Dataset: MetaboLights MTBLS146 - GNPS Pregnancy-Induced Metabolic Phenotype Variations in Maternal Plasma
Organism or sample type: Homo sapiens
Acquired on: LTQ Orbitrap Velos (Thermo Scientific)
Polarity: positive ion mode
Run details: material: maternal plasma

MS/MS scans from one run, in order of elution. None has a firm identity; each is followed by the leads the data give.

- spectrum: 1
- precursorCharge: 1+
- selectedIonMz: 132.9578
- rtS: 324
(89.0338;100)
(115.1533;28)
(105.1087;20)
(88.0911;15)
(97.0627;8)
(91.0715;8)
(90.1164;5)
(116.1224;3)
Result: Reads as inorganic or metal-containing ion. A better scan would help confirm this.

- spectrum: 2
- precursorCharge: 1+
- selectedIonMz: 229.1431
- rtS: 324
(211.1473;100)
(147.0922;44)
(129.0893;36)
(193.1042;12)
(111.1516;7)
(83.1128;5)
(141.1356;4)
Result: Best ion formula, uncertain: C12H21O4+. A better scan would help confirm this. Much of the strong signal is not assigned to this ion.

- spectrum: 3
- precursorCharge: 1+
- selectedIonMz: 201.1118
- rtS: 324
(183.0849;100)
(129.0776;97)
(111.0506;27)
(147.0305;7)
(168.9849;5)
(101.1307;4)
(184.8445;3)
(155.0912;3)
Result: Best ion formula, uncertain: C10H17O4+. A better scan would help confirm this. Much of the strong signal is not assigned to this ion.

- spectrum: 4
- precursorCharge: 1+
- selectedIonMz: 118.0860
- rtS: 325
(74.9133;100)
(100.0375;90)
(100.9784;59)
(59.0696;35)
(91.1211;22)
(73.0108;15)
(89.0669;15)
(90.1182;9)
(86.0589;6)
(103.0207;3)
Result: Best ion formula, uncertain: C5H12NO2+. Much of the strong signal is not assigned to this ion.

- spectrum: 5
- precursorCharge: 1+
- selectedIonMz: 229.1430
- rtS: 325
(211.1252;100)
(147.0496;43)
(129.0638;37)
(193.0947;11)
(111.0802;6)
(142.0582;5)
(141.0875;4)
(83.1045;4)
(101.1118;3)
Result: Best ion formula, uncertain: C12H21O4+. A better scan would help confirm this. Much of the strong signal is not assigned to this ion.

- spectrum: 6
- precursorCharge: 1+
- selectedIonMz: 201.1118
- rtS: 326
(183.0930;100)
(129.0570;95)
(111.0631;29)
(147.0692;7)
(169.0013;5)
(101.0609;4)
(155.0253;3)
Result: Best ion formula, uncertain: C10H17O4+. A better scan would help confirm this. Much of the strong signal is not assigned to this ion.

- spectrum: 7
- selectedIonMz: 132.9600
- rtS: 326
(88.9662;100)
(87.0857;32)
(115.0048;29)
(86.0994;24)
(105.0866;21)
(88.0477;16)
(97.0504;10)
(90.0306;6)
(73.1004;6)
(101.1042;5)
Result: Reads as inorganic or metal-containing ion. A better scan would help confirm this.

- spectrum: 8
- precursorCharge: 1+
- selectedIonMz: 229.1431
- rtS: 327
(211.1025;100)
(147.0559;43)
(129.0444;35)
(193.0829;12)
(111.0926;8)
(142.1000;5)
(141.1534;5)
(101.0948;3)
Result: The ion is C12H21O4+. A better scan would help confirm this. Much of the strong signal is not assigned to this ion.

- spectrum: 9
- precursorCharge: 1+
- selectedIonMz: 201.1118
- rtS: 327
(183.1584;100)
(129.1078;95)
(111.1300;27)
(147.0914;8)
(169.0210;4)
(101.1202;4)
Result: Best ion formula, uncertain: C10H17O4+. A better scan would help confirm this. Much of the strong signal is not assigned to this ion.

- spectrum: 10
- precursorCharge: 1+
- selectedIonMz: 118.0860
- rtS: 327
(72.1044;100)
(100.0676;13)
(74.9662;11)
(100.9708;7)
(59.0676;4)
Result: Best ion formula, uncertain: C5H12NO2+. Much of the strong signal is not assigned to this ion.

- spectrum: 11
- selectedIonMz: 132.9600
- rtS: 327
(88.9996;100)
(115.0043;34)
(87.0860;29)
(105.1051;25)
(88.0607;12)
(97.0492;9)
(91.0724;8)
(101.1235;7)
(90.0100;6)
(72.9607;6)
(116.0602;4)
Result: Reads as inorganic or metal-containing ion. A better scan would help confirm this.

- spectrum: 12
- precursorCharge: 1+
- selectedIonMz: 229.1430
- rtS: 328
(211.1337;100) [C12H19O3+]
(147.0706;42)
(129.0994;35)
(193.1354;13)
(142.1346;6)
(111.1304;6)
(141.1002;5)
Result: Best ion formula, uncertain: C12H21O4+. A better scan would help confirm this.

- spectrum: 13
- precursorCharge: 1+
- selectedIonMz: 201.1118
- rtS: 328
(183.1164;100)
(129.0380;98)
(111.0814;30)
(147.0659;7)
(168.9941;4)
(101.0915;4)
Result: Best ion formula, uncertain: C10H17O4+. A better scan would help confirm this. Much of the strong signal is not assigned to this ion.

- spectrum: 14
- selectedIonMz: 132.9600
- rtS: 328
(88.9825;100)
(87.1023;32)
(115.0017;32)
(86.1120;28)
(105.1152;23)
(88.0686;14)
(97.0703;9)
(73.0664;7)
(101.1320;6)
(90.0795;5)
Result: Reads as inorganic or metal-containing ion. A better scan would help confirm this.

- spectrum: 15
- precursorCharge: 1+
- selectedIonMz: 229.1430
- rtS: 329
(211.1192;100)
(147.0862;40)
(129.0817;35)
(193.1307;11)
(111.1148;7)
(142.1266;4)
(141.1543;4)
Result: Best ion formula, uncertain: C12H21O4+. A better scan would help confirm this. Much of the strong signal is not assigned to this ion.

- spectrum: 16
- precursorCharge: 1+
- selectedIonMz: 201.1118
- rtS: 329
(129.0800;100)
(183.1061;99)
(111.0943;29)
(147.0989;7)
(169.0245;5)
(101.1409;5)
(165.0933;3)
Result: Best ion formula, uncertain: C10H17O4+. A better scan would help confirm this. Much of the strong signal is not assigned to this ion.

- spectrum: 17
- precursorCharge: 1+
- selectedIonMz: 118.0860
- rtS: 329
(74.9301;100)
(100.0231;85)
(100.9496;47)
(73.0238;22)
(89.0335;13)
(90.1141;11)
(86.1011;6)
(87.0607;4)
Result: Best ion formula, uncertain: C5H12NO2+. A better scan would help confirm this. Much of the strong signal is not assigned to this ion.

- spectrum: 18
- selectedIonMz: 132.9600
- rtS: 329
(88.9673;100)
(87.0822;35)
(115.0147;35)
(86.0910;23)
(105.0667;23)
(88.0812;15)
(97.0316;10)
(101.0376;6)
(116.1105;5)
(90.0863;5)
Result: Reads as inorganic or metal-containing ion. A better scan would help confirm this.

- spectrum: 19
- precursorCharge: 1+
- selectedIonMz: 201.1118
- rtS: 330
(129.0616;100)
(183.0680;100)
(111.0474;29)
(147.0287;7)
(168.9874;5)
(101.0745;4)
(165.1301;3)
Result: Best ion formula, uncertain: C10H17O4+. A better scan would help confirm this. Much of the strong signal is not assigned to this ion.
